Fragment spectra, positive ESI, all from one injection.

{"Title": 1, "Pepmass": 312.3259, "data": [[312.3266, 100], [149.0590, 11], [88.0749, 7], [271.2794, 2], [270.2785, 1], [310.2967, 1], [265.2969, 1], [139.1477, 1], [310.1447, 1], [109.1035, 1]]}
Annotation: Ion formula C20H42NO+; adduct and structure open. A better scan would help confirm this. tR 480 s.

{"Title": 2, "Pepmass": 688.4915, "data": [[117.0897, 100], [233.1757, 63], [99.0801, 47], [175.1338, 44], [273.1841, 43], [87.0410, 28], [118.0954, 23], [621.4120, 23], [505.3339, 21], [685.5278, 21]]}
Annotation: Ion formula probably C37H71NO8P+. tR 478 s.

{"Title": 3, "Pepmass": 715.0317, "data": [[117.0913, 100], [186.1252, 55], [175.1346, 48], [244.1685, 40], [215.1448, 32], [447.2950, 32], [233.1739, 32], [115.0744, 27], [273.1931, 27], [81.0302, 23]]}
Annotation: By mass alone: 117.0913 C6H13O2+. tR 494 s.

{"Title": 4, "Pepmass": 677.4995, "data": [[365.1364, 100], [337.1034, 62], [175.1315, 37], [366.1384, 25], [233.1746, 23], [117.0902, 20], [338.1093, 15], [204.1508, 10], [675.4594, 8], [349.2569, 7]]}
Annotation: Ion formula probably C40H69O8+. A better scan would help confirm this. tR 478 s.

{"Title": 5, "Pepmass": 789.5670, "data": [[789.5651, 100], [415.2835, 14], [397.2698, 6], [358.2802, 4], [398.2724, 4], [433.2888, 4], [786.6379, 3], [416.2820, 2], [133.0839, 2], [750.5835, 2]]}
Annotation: Ion formula probably C48H78NaO7+. A better scan would help confirm this. tR 485 s.

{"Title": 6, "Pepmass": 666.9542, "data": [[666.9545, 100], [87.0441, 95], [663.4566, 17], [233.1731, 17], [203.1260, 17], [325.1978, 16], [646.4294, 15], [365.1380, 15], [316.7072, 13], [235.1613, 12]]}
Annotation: By mass alone: 87.0441 C4H7O2+. tR 497 s.

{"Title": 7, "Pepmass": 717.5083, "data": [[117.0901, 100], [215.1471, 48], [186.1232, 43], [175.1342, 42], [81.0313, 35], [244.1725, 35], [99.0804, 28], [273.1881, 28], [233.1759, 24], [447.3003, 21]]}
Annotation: By mass alone: 99.0804 C6H11O+. tR 490 s.

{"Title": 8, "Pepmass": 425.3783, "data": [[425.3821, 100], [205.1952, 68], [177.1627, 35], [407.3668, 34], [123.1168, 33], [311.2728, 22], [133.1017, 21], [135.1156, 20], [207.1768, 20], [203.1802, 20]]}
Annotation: Precursor loses H2O to 407.3668. By mass alone: 133.1017 C10H13+, 123.1168 C9H15+. tR 492 s.

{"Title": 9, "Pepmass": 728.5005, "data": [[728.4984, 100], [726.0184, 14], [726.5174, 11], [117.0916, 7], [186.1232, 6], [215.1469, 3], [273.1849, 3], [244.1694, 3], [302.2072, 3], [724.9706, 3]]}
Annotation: By mass alone: 117.0916 C6H13O2+. tR 491 s.

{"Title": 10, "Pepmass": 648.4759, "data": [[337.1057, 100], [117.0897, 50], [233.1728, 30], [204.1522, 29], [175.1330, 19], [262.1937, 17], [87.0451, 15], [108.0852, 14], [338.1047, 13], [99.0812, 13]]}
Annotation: Unknown. tR 471 s.

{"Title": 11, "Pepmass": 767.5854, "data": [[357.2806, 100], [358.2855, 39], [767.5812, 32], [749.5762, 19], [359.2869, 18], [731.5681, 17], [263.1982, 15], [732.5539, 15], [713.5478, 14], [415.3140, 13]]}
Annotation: Ion formula C48H79O7+; adduct and structure open. A better scan would help confirm this. tR 487 s.

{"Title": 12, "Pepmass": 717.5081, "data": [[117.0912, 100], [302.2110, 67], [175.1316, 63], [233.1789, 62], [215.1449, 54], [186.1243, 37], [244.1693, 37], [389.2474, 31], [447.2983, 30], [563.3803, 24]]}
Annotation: By mass alone: 117.0912 C6H13O2+. tR 491 s.

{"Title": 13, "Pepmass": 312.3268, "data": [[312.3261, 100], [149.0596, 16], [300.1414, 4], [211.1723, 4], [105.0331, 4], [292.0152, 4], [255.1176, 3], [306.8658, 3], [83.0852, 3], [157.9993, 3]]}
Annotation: Ion formula probably C20H42NO+. A better scan would help confirm this. tR 493 s.

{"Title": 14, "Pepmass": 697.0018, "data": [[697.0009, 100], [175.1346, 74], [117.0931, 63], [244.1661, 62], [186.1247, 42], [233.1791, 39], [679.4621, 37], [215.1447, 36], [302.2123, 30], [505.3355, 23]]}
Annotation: Unassigned. tR 480 s.

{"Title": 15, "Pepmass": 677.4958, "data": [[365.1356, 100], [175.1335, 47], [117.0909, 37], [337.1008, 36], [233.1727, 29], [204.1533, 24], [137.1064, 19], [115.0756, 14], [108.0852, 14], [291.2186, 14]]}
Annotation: By mass alone: 117.0909 C6H13O2+, 115.0756 C6H11O2+. tR 482 s.

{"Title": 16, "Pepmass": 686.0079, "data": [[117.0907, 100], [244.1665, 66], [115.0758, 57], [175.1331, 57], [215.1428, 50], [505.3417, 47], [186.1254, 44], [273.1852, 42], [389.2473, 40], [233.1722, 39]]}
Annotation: By mass alone: 117.0907 C6H13O2+, 115.0758 C6H11O2+. tR 483 s.

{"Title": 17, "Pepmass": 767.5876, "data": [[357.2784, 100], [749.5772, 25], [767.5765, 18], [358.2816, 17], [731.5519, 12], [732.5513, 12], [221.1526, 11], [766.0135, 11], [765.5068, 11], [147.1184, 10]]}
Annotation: Precursor loses H2O to 749.5772, H2O + NH3 to 732.5513. tR 484 s.

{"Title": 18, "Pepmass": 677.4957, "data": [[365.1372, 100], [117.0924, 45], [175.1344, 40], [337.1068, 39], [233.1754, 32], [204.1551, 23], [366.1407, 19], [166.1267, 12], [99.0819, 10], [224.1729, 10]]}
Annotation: No annotation. tR 481 s.

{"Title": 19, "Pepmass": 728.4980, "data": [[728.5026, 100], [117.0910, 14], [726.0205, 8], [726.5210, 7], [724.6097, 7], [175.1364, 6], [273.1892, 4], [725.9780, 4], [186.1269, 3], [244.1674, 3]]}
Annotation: By mass alone: 117.0910 C6H13O2+. tR 489 s.

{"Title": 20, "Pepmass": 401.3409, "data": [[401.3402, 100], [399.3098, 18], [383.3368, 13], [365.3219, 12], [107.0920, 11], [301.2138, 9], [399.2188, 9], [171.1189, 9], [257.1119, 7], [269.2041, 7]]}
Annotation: Ion formula C27H45O2+; adduct and structure open. A better scan would help confirm this. tR 483 s.

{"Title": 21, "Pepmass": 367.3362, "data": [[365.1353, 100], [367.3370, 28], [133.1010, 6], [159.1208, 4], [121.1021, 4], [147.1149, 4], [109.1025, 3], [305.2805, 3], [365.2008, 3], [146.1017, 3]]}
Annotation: Ion formula C27H43+; adduct and structure open. A better scan would help confirm this. Some main peaks are unassigned, so the spectrum may be mixed. tR 473 s.

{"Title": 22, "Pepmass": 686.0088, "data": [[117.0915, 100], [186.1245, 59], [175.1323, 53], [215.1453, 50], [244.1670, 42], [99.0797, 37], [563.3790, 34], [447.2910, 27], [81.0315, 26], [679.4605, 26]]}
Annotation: By mass alone: 117.0915 C6H13O2+. tR 482 s.

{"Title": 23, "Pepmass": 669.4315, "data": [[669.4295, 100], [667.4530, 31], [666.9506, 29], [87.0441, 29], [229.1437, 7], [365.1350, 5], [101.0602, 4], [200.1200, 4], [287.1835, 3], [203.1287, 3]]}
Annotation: By mass alone: 101.0602 C5H9O2+, 87.0441 C4H7O2+. tR 496 s.

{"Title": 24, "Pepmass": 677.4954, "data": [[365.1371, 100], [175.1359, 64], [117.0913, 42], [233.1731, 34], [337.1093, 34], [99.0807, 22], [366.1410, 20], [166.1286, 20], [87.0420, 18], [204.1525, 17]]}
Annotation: By mass alone: 117.0913 C6H13O2+, 99.0807 C6H11O+. tR 481 s.

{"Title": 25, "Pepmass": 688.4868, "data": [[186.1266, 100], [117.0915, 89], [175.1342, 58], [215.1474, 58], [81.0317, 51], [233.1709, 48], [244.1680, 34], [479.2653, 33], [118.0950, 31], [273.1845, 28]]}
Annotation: By mass alone: 117.0915 C6H13O2+. tR 479 s.

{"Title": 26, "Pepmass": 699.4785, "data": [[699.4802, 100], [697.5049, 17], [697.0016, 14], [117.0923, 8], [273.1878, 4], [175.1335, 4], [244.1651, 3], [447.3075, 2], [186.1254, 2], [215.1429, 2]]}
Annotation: Ion formula probably C40H68NaO8+. Another ion of the same compound would help confirm this. tR 479 s.

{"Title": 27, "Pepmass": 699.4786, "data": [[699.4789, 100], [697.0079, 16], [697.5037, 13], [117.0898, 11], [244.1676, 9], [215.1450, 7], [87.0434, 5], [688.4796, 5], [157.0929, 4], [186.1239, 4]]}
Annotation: Ion formula probably C40H68NaO8+. Another ion of the same compound would help confirm this. tR 478 s.

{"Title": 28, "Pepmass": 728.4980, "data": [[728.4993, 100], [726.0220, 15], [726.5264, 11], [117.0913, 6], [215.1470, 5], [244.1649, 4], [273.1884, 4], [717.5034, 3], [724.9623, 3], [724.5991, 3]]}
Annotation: By mass alone: 117.0913 C6H13O2+. tR 490 s.

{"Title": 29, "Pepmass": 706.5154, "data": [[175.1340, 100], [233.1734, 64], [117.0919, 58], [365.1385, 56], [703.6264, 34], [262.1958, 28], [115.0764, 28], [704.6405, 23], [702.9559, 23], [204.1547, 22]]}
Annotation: Not annotated. tR 492 s.

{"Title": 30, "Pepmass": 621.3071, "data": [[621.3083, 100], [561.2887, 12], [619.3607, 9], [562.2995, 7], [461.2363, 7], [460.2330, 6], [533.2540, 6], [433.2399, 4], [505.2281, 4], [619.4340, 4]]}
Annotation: Ion formula probably C37H41N4O5+. A better scan would help confirm this. tR 495 s.

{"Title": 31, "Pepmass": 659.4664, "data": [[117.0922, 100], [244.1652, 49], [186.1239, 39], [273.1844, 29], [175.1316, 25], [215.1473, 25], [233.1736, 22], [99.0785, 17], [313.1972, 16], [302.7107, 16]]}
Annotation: No confident match or formula. tR 468 s.

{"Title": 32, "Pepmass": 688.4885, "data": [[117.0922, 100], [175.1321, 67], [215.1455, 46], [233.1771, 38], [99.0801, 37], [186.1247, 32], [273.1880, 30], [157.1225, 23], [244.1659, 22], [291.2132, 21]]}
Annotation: By mass alone: 157.1225 C9H17O2+, 99.0801 C6H11O+. tR 480 s.

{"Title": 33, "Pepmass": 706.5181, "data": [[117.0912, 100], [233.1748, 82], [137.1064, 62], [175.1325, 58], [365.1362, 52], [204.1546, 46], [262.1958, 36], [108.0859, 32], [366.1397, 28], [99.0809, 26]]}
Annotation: By mass alone: 117.0912 C6H13O2+, 99.0809 C6H11O+. tR 494 s.

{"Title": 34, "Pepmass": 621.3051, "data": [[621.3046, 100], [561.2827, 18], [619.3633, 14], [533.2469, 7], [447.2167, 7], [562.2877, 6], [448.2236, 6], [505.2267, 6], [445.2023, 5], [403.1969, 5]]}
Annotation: Ion formula probably C37H41N4O5+. A better scan would help confirm this. tR 494 s.

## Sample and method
Organism: Homo sapiens
Mass spectrometer: maXis
Material: feces
Project: Danone fermentation study
